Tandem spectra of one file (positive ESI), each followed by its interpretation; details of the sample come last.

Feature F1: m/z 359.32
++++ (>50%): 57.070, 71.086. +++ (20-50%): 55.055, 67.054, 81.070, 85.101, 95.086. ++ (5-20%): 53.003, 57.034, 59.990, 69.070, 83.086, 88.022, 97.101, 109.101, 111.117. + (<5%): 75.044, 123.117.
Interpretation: Fragments with one fitting formula: 111.117 C8H15+, 109.101 C8H13+, 97.101 C7H13+, 95.086 C7H11+, 85.101 C6H13+, 83.086 C6H11+, 81.070 C6H9+, 71.086 C5H11+, 69.070 C5H9+, 67.054 C5H7+, 57.070 C4H9+, 57.034 C3H5O+, 55.055 C4H7+. No formula scored well. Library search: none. Retention 10.9 min.

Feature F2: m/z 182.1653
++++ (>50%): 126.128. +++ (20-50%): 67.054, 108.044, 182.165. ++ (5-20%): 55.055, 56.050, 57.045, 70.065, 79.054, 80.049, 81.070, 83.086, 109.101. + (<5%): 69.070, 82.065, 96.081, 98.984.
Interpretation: Fragments with one fitting formula: 126.128 C8H16N+, 109.101 C8H13+, 83.086 C6H11+, 81.070 C6H9+, 80.049 C5H6N+, 79.054 C6H7+, 70.065 C4H8N+, 67.054 C5H7+, 57.045 C2H5N2+, 56.050 C3H6N+, 55.055 C4H7+. No formula scored well. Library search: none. Retention 10.7 min.

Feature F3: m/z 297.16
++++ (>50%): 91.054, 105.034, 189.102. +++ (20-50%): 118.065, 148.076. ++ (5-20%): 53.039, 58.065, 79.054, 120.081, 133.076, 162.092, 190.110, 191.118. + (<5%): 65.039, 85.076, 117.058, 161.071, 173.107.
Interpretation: Fragments with one fitting formula: 133.076 C8H9N2+, 120.081 C8H10N+, 118.065 C8H8N+, 91.054 C7H7+, 79.054 C6H7+, 58.065 C3H8N+, 53.039 C4H5+. Often a marker: 120.081 (phenylalanine immonium), 91.054 (benzyl or tropylium); isomers are possible. No formula scored well. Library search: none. Retention 10.8 min.

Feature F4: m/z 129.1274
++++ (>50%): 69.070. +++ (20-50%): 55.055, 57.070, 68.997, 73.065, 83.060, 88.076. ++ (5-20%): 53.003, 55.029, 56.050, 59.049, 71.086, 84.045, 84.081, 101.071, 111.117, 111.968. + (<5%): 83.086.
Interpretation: Fragments with one fitting formula: 111.117 C8H15+, 84.081 C5H10N+, 73.065 C4H9O+, 71.086 C5H11+, 69.070 C5H9+, 59.049 C3H7O+, 57.070 C4H9+, 56.050 C3H6N+, 55.055 C4H7+. Often a marker: 84.081 (lysine or pipecolate immonium); isomers are possible. No formula scored well. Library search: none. Retention 10.8 min.

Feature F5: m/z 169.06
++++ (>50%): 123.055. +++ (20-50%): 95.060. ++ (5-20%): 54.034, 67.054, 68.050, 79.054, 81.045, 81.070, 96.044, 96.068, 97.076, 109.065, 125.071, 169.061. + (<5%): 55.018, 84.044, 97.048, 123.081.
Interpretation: Fragments with one fitting formula: 125.071 C6H9N2O+, 123.055 C6H7N2O+, 97.076 C5H9N2+, 96.044 C5H6NO+, 95.060 C5H7N2+, 81.045 C4H5N2+, 68.050 C4H6N+, 67.054 C5H7+, 54.034 C3H4N+. No formula scored well. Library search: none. Retention 10.9 min.

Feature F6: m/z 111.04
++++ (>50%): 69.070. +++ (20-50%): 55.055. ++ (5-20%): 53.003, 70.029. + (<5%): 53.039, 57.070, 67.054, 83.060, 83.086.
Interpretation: No formula scored well. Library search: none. Retention 10.9 min.

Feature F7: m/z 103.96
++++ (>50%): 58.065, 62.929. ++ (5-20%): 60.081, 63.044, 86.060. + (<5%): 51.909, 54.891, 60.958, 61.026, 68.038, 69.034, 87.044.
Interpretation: No formula scored well. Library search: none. Retention 10.8 min.

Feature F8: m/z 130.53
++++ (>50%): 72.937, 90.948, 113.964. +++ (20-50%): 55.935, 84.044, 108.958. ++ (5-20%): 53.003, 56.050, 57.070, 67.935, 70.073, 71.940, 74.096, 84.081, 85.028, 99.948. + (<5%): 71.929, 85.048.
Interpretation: Reads as inorganic or metal-containing ion. Retention 10.7 min.

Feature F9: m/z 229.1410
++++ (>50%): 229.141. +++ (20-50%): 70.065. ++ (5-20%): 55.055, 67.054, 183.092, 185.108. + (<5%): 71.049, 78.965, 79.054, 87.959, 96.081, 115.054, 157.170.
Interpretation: Fragments with one fitting formula: 96.081 C6H10N+, 70.065 C4H8N+. Often a marker: 70.065 (proline immonium); isomers are possible. No formula scored well. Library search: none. Retention 10.8 min.

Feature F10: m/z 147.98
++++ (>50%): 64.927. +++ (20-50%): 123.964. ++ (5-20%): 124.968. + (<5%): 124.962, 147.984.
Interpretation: Reads as inorganic or metal-containing ion. Retention 10.8 min.

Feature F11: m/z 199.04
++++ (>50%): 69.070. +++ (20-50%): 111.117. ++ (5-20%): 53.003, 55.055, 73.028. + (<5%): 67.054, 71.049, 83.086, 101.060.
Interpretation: Fragments with one fitting formula: 73.028 C3H5O2+. No formula scored well. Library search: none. Retention 10.5 min.

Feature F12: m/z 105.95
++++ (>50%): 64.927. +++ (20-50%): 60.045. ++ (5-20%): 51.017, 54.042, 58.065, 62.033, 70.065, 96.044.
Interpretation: No formula scored well. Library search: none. Retention 10.7 min.

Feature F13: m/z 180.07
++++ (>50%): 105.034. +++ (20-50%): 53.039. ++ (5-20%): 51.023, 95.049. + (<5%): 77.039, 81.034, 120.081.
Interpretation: No formula scored well. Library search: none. Retention 10.7 min.

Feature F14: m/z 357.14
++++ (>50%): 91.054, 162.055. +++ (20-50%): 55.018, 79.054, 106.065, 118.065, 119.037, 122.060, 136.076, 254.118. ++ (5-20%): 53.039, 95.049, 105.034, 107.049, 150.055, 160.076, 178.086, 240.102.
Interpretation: Fragments with one fitting formula: 136.076 C8H10NO+, 122.060 C7H8NO+, 118.065 C8H8N+, 107.049 C7H7O+, 106.065 C7H8N+, 95.049 C6H7O+, 91.054 C7H7+, 79.054 C6H7+, 55.018 C3H3O+, 53.039 C4H5+. Often a marker: 136.076 (tyrosine immonium), 91.054 (benzyl or tropylium); isomers are possible. No formula scored well. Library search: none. Retention 10.8 min.

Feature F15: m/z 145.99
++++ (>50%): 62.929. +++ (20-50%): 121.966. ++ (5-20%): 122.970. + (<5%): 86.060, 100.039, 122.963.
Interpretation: Reads as inorganic or metal-containing ion. Retention 10.7 min.

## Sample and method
MS platform: Q Exactive
Sample: run type: standard; method: MS/MS fragmentation, positive mode; material: metabolite standard mixture 2 (amino acids, organic acids, sugars, lactones, carnitine, choline)
Study: Glasgow Polyomics Metabolite Standards (mainly amino acid, sugar, nucleotide, and TCA cycle metabolism) measured with pHILIC and HILIC gradients
Tags: Metabolite Standards, Reference Compounds, Amino acids, Sugars, TCA cycle intermediates, pHILIC
MassIVE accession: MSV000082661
